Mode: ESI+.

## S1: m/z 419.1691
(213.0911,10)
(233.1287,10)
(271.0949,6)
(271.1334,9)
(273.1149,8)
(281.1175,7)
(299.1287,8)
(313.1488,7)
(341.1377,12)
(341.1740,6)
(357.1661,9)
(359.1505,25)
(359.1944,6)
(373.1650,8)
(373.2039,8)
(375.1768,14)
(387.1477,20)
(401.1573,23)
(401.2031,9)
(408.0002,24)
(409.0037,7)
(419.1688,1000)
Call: Ion C22H27O8+, likely [M+H]+ of C22H26O8; structure open. Retention time: 381 s.

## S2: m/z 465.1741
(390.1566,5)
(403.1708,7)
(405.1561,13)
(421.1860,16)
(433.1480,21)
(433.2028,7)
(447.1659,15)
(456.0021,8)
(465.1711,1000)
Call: Best ion formula, uncertain: C23H29O10+. A better scan would help confirm this. Retention time: 382 s.

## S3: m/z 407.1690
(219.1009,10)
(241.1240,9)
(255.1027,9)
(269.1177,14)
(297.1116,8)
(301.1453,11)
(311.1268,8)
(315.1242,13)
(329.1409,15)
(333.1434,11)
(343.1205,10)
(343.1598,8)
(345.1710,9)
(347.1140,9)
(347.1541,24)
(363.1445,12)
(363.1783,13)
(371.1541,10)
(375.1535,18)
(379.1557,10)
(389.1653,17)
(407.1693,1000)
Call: Composition C21H27O8+; not identified further. A better scan would help confirm this. Retention time: 383 s.

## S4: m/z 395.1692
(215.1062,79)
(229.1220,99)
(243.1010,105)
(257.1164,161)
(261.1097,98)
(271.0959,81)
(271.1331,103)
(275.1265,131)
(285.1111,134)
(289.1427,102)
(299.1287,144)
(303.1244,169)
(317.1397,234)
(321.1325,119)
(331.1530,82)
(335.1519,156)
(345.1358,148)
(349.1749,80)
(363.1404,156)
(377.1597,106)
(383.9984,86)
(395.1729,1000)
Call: Mass differences fit CH2O2 + H2O to 331.1530, C6H12O6 to 215.1062. Retention time: 384 s.

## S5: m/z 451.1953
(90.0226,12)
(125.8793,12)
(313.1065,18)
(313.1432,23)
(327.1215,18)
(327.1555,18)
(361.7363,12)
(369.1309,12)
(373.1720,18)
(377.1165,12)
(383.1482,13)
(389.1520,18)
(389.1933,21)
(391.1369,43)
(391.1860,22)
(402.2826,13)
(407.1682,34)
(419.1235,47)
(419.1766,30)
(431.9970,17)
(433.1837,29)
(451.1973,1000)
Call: Best ion formula, uncertain: C23H31O9+. A better scan would help confirm this. Retention time: 386 s.

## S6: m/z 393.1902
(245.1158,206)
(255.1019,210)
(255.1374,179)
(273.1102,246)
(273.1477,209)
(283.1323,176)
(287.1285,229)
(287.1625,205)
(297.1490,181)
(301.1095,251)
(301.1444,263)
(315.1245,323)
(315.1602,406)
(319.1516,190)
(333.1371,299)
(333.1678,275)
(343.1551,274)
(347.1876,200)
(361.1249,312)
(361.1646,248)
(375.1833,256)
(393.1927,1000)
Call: Composition C21H29O7+; not identified further. A better scan would help confirm this. Retention time: 402 s.

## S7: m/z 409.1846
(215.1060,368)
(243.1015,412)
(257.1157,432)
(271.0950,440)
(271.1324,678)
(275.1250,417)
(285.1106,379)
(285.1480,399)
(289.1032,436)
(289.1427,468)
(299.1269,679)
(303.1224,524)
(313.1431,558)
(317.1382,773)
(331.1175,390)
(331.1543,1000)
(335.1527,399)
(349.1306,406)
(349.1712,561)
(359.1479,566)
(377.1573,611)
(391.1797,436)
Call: Ion C21H29O8+, likely [M+H]+ of C21H28O8; structure open. (p = 0.92). Retention time: 409 s.
Peak formulas, by exact mass: 377.1573 C20H25O7+ (CH4O lost) | 359.1479 C20H23O6+ (CH6O2 lost) | 313.1431 C19H21O4+ (C2H8O4 lost) | 303.1224 C17H19O5+ | 299.1269 C18H19O4+ | 289.1427 C17H21O4+ | 285.1480 C18H21O3+ | 271.1324 C17H19O3+ | 257.1157 C16H17O3+ | 243.1015 C15H15O3+ | 215.1060 C14H15O2+

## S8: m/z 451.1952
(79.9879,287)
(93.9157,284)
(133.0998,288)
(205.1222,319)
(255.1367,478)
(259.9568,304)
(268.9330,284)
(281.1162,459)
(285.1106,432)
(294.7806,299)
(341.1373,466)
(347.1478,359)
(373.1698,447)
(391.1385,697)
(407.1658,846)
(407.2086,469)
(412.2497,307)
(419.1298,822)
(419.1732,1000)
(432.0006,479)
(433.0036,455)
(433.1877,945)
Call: Unknown. Retention time: 411 s.

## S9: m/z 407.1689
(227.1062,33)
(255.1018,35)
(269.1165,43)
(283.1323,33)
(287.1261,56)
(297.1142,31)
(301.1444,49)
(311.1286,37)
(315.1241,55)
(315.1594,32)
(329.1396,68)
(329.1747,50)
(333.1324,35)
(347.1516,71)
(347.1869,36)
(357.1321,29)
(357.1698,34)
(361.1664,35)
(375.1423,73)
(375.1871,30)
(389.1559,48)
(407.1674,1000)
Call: Composition C21H27O8+; not identified further. A better scan would help confirm this. Retention time: 411 s.

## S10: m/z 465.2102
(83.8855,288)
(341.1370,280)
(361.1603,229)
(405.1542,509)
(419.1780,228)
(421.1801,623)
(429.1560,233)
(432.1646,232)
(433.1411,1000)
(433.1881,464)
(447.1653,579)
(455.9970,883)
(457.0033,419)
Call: Best ion formula, uncertain: C24H33O9+. A better scan would help confirm this. Retention time: 414 s.

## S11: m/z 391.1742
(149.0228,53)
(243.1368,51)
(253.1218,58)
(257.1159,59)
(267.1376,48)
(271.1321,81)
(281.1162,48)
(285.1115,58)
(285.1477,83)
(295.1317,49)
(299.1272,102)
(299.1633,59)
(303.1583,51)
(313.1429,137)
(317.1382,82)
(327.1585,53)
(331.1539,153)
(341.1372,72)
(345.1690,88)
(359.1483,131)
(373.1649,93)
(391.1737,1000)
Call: Ion C21H27O7+, likely [M+H]+ of C21H26O7; structure open. (p = 0.92). Retention time: 424 s.
Peak formulas, by exact mass: 391.1737 precursor | 359.1483 C20H23O6+ (CH4O lost) | 345.1690 C20H25O5+ (CH2O2 lost) | 341.1372 C20H21O5+ (CH6O2 lost) | 327.1585 C20H23O4+ (CH2O2 + H2O lost) | 313.1429 C19H21O4+ (C2H6O3 lost) | 303.1583 C18H23O4+ (C3H4O3 lost) | 299.1633 C19H23O3+ (C2H4O4 lost) | 299.1272 C18H19O4+ (C3H8O3 lost) | 295.1317 C19H19O3+ (C2H8O4 lost) | 285.1477 C18H21O3+ | 285.1115 C17H17O4+ | 281.1162 C18H17O3+ | 271.1321 C17H19O3+ | 267.1376 C18H19O2+ | 257.1159 C16H17O3+ | 253.1218 C17H17O2+ | 243.1368 C16H19O2+ | 149.0228 C8H5O3+

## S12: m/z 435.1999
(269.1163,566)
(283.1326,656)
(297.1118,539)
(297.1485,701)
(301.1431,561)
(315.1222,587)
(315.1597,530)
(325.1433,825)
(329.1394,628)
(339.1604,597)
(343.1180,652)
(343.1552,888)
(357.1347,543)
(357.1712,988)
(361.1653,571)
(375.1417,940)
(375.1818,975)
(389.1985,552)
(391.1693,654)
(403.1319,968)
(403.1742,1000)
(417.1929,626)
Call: Composition C23H31O8+; not identified further. A better scan would help confirm this. Retention time: 426 s.

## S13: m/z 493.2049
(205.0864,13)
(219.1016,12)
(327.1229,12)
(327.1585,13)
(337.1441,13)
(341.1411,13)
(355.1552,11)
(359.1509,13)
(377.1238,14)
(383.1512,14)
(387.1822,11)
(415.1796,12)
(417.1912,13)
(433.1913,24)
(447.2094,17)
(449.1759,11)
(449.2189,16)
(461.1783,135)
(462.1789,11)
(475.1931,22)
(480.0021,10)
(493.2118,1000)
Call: Mass differences fit H2O to 475.1931, CH4O to 461.1783. Retention time: 431 s.

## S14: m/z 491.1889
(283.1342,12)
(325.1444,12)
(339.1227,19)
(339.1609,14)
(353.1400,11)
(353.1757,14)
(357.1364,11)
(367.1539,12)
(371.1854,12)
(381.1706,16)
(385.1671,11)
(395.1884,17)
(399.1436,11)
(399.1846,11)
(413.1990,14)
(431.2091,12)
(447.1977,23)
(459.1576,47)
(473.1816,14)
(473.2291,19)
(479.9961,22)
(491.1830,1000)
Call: Mass differences fit CO2 to 447.1977. Retention time: 438 s.

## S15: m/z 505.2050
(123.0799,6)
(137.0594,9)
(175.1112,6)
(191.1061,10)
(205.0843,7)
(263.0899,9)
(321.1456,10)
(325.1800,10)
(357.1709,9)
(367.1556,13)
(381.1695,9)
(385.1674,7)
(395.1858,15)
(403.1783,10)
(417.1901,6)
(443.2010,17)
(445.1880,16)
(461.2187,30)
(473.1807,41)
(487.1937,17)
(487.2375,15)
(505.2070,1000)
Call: Best ion formula, uncertain: C26H33O10+. A better scan would help confirm this. Retention time: 440 s.

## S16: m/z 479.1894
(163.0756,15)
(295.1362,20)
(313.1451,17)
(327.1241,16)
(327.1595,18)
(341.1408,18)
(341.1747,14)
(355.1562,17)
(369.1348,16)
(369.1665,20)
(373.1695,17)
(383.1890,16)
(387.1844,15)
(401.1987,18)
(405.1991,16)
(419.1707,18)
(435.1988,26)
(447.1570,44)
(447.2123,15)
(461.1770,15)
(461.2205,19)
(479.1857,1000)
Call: Mass differences fit H2O to 461.1770, CO2 to 435.1988. Retention time: 442 s.

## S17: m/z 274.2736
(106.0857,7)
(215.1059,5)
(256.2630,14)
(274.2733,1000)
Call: Composition C16H36NO2+; not identified further. (p = 1.00). Retention time: 443 s.
Ranked candidates for C16H32O2 [M+NH4]+: Palmitic acid, CCCCCCCCCCCCCCCC(=O)O, p=0.30 | other, p=0.70
Peak formulas, by exact mass: 274.2733 precursor | 256.2630 C16H34NO+ (H2O lost) | 106.0857 C4H12NO2+

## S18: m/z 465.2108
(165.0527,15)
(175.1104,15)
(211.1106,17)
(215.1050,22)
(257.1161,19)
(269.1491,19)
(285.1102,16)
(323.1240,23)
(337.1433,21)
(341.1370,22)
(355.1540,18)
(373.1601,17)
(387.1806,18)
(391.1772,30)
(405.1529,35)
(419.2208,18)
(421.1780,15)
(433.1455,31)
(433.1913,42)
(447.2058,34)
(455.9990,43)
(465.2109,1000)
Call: Best ion formula, uncertain: C24H33O9+. A better scan would help confirm this. Retention time: 445 s.

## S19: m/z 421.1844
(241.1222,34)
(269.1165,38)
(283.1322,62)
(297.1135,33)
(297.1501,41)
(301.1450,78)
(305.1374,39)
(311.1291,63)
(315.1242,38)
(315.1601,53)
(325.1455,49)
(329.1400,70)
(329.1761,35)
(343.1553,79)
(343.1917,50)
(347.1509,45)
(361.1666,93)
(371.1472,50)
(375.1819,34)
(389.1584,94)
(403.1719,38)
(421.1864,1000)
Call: Composition C22H29O8+; not identified further. A better scan would help confirm this. Retention time: 446 s.

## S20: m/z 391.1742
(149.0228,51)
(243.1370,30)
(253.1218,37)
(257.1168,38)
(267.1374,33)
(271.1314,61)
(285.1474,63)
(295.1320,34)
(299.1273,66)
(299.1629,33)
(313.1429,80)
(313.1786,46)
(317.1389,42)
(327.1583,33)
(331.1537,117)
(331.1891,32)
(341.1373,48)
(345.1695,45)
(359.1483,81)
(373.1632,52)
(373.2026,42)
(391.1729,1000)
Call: Ion C21H27O7+, likely [M+H]+ of C21H26O7; structure open. (p = 0.90). Retention time: 449 s.
Peak formulas, by exact mass: 391.1729 precursor | 373.1632 C21H25O6+ (H2O lost) | 359.1483 C20H23O6+ (CH4O lost) | 341.1373 C20H21O5+ (CH6O2 lost) | 327.1583 C20H23O4+ (CH2O2 + H2O lost) | 313.1786 C20H25O3+ (CH2O4 lost) | 313.1429 C19H21O4+ (C2H6O3 lost) | 299.1629 C19H23O3+ (C2H4O4 lost) | 299.1273 C18H19O4+ (C3H8O3 lost) | 295.1320 C19H19O3+ (C2H8O4 lost) | 285.1474 C18H21O3+ | 271.1314 C17H19O3+ | 267.1374 C18H19O2+ | 257.1168 C16H17O3+ | 253.1218 C17H17O2+ | 243.1370 C16H19O2+ | 149.0228 C8H5O3+

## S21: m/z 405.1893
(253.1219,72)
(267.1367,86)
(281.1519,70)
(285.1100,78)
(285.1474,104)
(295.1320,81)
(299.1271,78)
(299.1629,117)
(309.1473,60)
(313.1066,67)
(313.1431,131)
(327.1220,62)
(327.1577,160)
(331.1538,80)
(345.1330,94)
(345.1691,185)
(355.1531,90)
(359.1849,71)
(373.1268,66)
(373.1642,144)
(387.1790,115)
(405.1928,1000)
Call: Mass differences fit H2O to 387.1790. Formula candidates: C22H29O7+, score 0.83. The first would be C22H28O7 as [M+H]+. Under C22H29O7+: peaks explained: 387.1790 C22H27O6+, 373.1642 C21H25O6+, 359.1849 C21H27O5+, 355.1531 C21H23O5+, 345.1691 C20H25O5+, 327.1577 C20H23O4+, 327.1220 C19H19O5+, 313.1431 C19H21O4+, 309.1473 C20H21O3+, 299.1629 C19H23O3+, 299.1271 C18H19O4+, 295.1320 C19H19O3+, 285.1474 C18H21O3+, 285.1100 C17H17O4+, 281.1519 C19H21O2+, 267.1367 C18H19O2+, 253.1219 C17H17O2+. Retention time: 451 s.

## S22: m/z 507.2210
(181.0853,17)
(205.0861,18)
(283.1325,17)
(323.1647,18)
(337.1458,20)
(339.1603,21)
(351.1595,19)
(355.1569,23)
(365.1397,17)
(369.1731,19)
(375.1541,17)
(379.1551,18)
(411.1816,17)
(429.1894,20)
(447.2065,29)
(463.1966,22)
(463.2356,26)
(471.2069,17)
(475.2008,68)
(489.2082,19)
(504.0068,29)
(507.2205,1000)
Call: Best ion formula, uncertain: C26H35O10+. A better scan would help confirm this. Retention time: 454 s.

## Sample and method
Source given for the study: environmental samples
Instrument: Q Exactive
Study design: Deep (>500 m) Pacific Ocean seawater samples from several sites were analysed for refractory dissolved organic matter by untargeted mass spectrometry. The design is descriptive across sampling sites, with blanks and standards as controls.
Sample metadata: setting: Station M, Pacific, deep water (>500 m); material: deep seawater dissolved organic matter
Project: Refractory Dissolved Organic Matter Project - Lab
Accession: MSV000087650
